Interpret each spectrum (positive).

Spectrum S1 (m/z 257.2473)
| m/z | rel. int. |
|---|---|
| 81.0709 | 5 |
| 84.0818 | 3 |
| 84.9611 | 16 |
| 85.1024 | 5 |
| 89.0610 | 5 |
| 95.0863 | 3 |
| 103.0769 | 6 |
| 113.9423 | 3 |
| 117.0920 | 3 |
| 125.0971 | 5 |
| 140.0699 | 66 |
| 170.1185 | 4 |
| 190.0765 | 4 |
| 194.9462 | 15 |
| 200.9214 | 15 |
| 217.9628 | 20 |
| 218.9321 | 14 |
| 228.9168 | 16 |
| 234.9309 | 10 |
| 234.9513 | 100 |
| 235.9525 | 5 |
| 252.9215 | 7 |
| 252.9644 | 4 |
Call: Ion formula probably C16H33O2+. Much of the strong signal is not assigned to this ion. Retention time: 74 s.

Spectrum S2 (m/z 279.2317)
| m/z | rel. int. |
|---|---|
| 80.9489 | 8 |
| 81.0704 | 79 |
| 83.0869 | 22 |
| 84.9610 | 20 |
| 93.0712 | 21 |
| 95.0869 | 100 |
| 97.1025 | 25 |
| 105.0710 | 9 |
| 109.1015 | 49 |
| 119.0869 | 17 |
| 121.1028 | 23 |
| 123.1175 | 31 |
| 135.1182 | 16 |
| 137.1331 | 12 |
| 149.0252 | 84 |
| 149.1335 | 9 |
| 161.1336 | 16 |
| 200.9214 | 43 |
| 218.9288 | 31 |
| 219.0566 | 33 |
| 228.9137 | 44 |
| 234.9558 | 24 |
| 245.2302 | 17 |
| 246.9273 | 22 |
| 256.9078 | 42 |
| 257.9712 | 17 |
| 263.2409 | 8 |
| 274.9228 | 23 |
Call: The ion is C18H31O2+. Retention time: 99 s.

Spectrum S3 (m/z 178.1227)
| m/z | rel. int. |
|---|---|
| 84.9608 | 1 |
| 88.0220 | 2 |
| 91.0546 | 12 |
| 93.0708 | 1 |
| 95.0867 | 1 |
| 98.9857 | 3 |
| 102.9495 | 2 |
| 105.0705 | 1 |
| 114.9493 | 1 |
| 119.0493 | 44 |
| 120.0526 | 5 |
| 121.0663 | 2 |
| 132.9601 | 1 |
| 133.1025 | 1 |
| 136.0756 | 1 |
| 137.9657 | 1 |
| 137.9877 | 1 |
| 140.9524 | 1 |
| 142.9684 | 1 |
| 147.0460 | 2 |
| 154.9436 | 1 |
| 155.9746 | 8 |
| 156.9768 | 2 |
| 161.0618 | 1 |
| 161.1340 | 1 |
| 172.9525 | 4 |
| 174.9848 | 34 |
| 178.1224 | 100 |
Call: Ion formula probably C11H16NO+. Retention time: 109 s.
Annotated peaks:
- 178.1224: C11H16NO+ precursor
- 121.0663: C8H9O+ loss of C3H7N
- 119.0493: C8H7O+ loss of C3H9N
- 91.0546: C7H7+ loss of C4H9NO

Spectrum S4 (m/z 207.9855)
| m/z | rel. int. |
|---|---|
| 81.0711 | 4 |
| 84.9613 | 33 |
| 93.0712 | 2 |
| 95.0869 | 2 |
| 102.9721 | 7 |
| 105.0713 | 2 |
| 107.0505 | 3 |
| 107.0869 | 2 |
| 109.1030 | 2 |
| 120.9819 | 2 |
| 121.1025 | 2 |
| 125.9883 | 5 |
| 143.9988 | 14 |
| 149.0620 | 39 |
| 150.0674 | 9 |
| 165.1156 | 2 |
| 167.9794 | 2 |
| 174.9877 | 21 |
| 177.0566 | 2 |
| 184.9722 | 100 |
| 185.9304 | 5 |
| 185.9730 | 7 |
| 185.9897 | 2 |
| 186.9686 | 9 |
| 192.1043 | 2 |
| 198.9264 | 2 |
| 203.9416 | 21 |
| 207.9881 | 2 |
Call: Likely inorganic or metal-containing ion. Retention time: 112 s.

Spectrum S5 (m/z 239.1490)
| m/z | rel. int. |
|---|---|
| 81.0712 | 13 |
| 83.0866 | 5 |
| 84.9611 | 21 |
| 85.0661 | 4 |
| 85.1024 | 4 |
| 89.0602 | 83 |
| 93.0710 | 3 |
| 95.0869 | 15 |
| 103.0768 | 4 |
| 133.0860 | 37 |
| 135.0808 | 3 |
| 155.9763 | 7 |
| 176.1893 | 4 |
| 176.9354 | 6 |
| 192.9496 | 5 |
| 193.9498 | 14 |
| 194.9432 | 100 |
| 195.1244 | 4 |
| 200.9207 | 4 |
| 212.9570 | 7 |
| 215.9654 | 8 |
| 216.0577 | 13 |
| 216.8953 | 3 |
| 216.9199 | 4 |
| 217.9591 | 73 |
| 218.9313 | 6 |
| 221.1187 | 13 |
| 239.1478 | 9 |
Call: The ion is C10H23O6+. Much of the strong signal is not assigned to this ion. Retention time: 118 s.

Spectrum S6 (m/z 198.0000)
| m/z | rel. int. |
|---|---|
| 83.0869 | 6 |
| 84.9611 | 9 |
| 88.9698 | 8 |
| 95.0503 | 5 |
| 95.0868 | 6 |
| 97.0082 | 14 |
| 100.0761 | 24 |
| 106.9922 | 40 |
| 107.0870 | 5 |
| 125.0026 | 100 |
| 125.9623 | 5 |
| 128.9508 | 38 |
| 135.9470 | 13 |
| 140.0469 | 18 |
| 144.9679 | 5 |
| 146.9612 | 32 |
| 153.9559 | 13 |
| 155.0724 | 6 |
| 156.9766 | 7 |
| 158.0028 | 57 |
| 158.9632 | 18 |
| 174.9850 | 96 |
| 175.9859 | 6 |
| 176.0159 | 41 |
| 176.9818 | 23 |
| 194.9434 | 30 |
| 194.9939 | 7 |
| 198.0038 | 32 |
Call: Unknown. Retention time: 122 s.

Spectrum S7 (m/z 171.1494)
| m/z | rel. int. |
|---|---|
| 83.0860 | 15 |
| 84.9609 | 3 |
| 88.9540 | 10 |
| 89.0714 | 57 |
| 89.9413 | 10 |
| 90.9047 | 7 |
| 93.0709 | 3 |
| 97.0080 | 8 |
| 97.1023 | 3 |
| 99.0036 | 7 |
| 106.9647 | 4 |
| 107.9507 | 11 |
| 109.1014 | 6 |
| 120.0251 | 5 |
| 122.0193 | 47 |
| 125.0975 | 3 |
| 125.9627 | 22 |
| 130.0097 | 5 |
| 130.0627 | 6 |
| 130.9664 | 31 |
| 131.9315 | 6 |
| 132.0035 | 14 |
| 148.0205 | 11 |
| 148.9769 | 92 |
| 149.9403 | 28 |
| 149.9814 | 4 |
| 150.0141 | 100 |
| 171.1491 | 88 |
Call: Low-mass fragments fit 109.1014 C8H13+, 89.0714 C3H9N2O+, 83.0860 C6H11+. Retention time: 135 s.

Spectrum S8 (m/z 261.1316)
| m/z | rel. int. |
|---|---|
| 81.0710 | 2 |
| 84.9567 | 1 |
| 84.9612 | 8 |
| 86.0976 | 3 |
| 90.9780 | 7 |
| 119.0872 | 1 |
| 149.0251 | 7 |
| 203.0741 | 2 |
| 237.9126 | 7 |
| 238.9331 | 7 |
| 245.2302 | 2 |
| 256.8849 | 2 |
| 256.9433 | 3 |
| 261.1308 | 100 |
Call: Low-mass fragments fit 86.0976 C5H12N+, 81.0710 C6H9+. Often a marker: 86.0976 (leucine or isoleucine immonium); isomers are possible. Retention time: 142 s.

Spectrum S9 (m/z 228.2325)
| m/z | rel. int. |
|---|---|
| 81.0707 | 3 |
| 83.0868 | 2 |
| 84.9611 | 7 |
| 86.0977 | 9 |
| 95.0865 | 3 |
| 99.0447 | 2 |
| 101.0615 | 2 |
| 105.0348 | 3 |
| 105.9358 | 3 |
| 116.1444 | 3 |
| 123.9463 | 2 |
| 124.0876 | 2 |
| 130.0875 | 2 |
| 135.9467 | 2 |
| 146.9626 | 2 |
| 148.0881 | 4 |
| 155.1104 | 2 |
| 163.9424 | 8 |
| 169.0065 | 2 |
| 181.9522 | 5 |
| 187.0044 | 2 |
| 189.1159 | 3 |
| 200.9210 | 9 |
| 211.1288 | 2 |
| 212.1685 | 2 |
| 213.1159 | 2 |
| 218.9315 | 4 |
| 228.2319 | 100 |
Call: Likely inorganic or metal-containing ion. A better scan would help confirm this. Retention time: 148 s.

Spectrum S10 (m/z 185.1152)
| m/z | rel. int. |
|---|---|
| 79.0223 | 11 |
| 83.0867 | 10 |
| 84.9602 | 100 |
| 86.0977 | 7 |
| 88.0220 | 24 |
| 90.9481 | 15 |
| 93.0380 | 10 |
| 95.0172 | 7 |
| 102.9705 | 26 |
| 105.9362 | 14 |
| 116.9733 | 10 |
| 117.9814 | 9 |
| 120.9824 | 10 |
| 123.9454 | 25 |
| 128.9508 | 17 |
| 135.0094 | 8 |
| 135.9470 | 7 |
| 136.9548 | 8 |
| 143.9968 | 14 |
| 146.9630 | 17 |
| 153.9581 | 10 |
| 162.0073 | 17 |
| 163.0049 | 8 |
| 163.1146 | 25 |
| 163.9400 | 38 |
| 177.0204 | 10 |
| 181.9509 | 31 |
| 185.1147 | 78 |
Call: Unassigned. Retention time: 149 s.

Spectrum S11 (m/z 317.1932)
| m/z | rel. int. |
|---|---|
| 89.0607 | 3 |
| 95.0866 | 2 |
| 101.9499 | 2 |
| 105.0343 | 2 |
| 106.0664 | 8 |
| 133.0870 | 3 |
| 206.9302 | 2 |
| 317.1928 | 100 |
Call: Low-mass fragments fit 106.0664 C7H8N+, 95.0866 C7H11+, 89.0607 C4H9O2+. Often a marker: 89.0607 (polyethylene glycol unit); isomers are possible. Retention time: 153 s.

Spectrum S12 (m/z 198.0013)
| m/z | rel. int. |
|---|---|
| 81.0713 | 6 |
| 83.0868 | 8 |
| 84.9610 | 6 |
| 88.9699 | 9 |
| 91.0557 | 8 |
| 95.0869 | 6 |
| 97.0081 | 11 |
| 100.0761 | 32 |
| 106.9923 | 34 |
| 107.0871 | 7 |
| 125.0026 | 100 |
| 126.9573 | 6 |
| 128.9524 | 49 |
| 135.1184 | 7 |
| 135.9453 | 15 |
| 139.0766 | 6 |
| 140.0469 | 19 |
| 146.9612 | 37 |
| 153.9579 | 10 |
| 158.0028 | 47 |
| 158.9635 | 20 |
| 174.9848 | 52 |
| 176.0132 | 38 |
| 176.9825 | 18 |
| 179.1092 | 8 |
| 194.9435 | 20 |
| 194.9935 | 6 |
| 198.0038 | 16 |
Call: Not annotated. Retention time: 153 s.

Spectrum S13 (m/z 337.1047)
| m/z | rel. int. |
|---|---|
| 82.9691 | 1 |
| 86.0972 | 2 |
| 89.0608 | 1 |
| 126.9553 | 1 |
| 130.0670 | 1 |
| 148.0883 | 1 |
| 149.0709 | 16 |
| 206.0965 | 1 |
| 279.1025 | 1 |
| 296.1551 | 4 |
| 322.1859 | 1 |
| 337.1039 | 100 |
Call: Low-mass fragments fit 89.0608 C4H9O2+, 86.0972 C5H12N+. Retention time: 155 s.

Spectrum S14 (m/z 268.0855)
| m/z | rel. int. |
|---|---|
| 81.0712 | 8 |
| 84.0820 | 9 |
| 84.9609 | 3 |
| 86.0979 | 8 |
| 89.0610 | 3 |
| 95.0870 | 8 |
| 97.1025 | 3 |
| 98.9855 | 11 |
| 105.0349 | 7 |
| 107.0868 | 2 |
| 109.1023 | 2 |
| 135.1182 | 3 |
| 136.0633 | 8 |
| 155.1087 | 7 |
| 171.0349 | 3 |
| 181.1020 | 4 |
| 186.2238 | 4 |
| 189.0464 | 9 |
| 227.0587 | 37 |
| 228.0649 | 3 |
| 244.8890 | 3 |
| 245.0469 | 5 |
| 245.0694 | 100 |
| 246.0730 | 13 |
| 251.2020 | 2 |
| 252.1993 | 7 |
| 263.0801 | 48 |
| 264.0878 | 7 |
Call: Low-mass fragments fit 95.0870 C7H11+, 86.0979 C5H12N+, 84.0820 C5H10N+, 81.0712 C6H9+. Retention time: 164 s.

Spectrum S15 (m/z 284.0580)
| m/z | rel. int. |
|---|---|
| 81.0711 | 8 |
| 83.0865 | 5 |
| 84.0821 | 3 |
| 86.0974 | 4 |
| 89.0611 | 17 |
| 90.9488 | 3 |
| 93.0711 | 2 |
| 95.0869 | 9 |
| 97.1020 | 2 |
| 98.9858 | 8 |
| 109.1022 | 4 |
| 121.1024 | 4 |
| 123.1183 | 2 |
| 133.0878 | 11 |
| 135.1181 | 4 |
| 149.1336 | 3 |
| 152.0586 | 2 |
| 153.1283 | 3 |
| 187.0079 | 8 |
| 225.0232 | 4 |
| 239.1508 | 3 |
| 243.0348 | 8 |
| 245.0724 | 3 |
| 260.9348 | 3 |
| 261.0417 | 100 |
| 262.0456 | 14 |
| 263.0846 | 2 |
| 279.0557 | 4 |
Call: Low-mass fragments fit 95.0869 C7H11+, 89.0611 C4H9O2+, 81.0711 C6H9+. Often a marker: 89.0611 (polyethylene glycol unit); isomers are possible. Retention time: 164 s.

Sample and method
MS platform: Q Exactive
Run type: blank
Data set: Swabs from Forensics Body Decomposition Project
